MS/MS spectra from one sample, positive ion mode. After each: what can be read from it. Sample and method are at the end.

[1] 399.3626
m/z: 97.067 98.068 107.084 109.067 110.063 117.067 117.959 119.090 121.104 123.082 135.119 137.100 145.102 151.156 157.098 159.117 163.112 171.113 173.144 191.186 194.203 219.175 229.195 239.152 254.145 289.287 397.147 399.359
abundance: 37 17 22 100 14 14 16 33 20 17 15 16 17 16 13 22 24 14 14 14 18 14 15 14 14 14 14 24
Best ion formula, uncertain: C28H47O+. Some main peaks are unassigned, so the spectrum may be mixed. Retention time: 576 s.

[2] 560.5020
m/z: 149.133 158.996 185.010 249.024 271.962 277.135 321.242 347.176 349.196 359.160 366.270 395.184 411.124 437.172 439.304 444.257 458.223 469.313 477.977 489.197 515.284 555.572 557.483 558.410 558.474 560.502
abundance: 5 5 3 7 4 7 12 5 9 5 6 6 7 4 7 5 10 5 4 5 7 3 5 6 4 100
The ion is C34H67NNaO3+. This ion alone may not settle the call. Retention time: 596 s.

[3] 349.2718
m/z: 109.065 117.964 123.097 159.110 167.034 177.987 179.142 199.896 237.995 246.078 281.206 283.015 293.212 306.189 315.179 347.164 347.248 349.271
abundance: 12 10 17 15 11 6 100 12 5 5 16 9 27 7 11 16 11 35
Ion C22H37O3+, likely [M+H]+ of C22H36O3; structure open. This scan alone may not settle the call. Retention time: 614 s.
Chance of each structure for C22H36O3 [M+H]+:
  0.45 12,15-Epoxy-13,14-dimethyleicosa-10,12,14-trienoic acid, CCCCCc1oc(C=CCCCCCCCCC(=O)O)c(C)c1C
  0.04 10-(4-octylfuran-3-yl)dec-8-enoic acid, CCCCCCCCc1cocc1CC=CCCCCCCC(=O)O
  0.51 none of these
Peak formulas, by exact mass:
  349.271 = C22H37O3+ (precursor)
  293.212 = C18H29O3+ loss of C4H8
  179.142 = C12H19O+
  109.065 = C7H9O+

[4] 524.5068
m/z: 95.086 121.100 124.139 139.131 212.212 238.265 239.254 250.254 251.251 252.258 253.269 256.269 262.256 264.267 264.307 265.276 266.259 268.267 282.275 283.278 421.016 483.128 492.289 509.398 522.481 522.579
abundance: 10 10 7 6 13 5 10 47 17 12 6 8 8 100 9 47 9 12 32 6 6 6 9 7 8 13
Ion C33H66NO3+, likely [M+H]+ of C33H65NO3; structure open. This scan alone may not settle the call. Retention time: 574 s.
Peak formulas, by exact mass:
  264.267 = C18H34N+
  250.254 = C17H32N+
  121.100 = C9H13+
  95.086 = C7H11+

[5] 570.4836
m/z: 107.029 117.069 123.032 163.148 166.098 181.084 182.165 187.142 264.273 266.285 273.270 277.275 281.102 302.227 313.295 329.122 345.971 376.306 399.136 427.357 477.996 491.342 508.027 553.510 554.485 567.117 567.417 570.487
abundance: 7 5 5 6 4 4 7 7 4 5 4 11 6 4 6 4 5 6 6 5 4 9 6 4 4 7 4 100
Best ion formula, uncertain: C35H65NNaO3+. This ion alone may not settle the call. Retention time: 567 s.

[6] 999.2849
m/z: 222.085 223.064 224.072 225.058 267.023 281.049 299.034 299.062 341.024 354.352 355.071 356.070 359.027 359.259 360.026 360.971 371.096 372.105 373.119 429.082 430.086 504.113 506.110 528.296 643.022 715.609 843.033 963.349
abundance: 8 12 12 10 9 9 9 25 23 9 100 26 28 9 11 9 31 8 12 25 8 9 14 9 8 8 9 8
Likely siloxane background ion. This scan alone may not settle the call. Retention time: 632 s.

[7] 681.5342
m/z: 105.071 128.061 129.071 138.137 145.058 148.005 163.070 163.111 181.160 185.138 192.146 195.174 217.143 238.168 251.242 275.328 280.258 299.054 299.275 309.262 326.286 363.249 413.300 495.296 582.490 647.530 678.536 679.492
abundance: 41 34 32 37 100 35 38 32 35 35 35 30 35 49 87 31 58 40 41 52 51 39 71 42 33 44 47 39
Best ion formula, uncertain: C39H73N2O7+. This scan alone may not settle the call. Retention time: 568 s.

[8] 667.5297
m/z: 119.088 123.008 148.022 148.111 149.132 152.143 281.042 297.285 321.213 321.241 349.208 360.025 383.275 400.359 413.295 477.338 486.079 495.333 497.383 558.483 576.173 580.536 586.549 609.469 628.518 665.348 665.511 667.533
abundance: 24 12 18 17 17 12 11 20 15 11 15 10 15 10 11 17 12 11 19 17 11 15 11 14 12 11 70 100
Fragments with one fitting formula: 152.143 C10H18N+. Formula: undetermined. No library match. Retention time: 586 s.

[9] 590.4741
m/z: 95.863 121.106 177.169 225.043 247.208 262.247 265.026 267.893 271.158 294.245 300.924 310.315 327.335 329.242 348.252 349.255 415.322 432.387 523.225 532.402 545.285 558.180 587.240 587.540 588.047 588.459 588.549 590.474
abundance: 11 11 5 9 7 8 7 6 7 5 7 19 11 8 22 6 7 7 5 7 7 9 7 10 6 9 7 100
Best ion formula, uncertain: C34H65NNaO5+. This ion alone may not settle the call. Retention time: 588 s.

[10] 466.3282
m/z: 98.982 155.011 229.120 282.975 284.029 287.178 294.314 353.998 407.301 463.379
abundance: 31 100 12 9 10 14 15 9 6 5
Best ion formula, uncertain: C23H49NO6P+. Retention time: 569 s.
Peak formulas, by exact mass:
  294.314 = C20H40N+
  229.120 = C8H22O5P+
  155.011 = C3H8O5P+

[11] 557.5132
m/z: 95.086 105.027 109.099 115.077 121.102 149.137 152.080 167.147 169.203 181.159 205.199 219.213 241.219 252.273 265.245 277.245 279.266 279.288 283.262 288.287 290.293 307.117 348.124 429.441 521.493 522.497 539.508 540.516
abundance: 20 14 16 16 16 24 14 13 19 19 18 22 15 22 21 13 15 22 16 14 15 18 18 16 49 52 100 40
Best ion formula, uncertain: C34H69O5+. Retention time: 565 s.

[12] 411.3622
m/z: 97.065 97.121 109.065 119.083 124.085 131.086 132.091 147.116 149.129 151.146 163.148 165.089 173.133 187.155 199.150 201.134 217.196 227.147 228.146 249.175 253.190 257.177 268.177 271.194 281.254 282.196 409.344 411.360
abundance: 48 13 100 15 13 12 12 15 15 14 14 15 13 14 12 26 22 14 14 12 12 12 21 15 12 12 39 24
Best ion formula, uncertain: C29H47O+. Some main peaks are unassigned, so the spectrum may be mixed. Retention time: 566 s.

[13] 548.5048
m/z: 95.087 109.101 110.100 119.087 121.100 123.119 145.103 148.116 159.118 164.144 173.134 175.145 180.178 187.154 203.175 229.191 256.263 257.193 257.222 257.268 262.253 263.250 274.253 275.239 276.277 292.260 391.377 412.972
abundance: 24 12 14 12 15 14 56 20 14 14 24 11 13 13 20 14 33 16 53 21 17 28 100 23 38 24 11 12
The ion is C35H66NO3+. This scan alone may not settle the call. Retention time: 566 s.

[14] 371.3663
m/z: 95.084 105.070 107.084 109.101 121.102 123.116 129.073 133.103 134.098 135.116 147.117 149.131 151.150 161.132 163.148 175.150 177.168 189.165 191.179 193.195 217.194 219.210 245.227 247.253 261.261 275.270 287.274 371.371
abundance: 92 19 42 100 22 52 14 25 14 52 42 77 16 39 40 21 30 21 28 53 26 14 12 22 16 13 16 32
Best ion formula, uncertain: C27H47+. Retention time: 578 s.
Peak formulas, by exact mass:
  287.274 = C21H35+ loss of C6H12
  245.227 = C18H29+
  219.210 = C16H27+
  217.194 = C16H25+
  193.195 = C14H25+
  191.179 = C14H23+
  189.165 = C14H21+
  175.150 = C13H19+
  163.148 = C12H19+
  161.132 = C12H17+
  147.117 = C11H15+
  135.116 = C10H15+
  121.102 = C9H13+
  109.101 = C8H13+
  105.070 = C8H9+

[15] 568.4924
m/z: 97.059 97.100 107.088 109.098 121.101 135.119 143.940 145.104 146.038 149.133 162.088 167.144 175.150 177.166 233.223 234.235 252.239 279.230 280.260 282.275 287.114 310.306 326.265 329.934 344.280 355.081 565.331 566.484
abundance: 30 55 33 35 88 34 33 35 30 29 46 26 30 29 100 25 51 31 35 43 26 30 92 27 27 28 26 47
Best ion formula, uncertain: C34H66NO5+. Some main peaks are unassigned, so the spectrum may be mixed. Retention time: 588 s.

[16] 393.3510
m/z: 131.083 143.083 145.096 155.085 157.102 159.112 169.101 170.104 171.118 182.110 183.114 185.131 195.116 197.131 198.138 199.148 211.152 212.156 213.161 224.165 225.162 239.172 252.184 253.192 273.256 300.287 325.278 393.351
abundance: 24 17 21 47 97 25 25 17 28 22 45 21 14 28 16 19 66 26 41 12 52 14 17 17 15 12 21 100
Best ion formula, uncertain: C29H45+. Retention time: 564 s.

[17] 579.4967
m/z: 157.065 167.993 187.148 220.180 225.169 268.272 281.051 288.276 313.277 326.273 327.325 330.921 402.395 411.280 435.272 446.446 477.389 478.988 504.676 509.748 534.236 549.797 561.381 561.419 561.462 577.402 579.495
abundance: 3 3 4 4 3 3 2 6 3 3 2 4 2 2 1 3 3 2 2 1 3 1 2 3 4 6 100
Best ion formula, uncertain: C34H68NaO5+. This ion alone may not settle the call. Retention time: 563 s.

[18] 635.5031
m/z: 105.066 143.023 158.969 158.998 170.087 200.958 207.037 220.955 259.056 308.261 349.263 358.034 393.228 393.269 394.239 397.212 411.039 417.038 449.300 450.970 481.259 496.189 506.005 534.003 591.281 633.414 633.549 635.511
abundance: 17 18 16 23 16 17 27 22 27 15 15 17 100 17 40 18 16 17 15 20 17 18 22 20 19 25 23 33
Tentative formulas, best first: C34H71N2O6S+, score 0.09. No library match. Retention time: 704 s.

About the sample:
Organism: Oculina patagonica
MS platform: maXis
Sample metadata: material: coral tissue; method: C18 reversed phase, ESI positive, maXis Q-TOF; setting: 20 °C; treatment: uninfected control
Data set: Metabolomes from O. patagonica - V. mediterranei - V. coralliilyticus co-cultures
